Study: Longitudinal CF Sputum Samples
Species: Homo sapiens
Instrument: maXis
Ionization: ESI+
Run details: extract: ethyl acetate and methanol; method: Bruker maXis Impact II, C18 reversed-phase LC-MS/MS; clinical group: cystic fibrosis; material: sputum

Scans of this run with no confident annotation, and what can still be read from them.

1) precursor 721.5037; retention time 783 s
>20%: 184.0727, 685.4409 | <20%: 93.0697 [C7H9+], 95.0847 [C7H11+], 120.9642, 164.0081, 185.0731, 186.0712, 279.2662, 495.2817, 542.4882, 551.3264 [C34H48O4P+ (loss of C10H22N2)], 552.3404, 607.3885 [C38H56O4P+ (loss of C6H14N2)], 608.3906, 627.5297, 663.4544, 664.4683, 666.4886 [C41H67N2O3P+•], 679.4666, 681.4890, 686.4358
Best ion formula, uncertain: C44H70N2O4P+. This ion alone may not settle the call. Estimated probability 0.56.

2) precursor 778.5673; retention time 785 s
>20%: 184.0718 | <20%: 116.0695, 122.1017, 164.0047, 185.0798, 361.2778, 387.2892 [C25H39O3+], 389.3004, 390.3081, 463.2091, 495.2682, 551.3242, 607.3864, 608.3905, 663.4486, 664.4535, 723.4849, 732.4907, 735.5267, 775.5367, 776.5461, 778.5773 [precursor]
Best ion formula, uncertain: C43H82NNaO7P+. This ion alone may not settle the call. Estimated probability 0.56.

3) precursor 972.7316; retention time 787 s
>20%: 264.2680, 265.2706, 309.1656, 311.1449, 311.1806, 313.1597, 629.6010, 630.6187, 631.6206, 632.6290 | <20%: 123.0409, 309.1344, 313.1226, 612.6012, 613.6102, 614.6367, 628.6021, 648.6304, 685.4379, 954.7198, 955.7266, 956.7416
Ion C54H102NO13+, likely [M+H]+ of C54H101NO13; structure open.
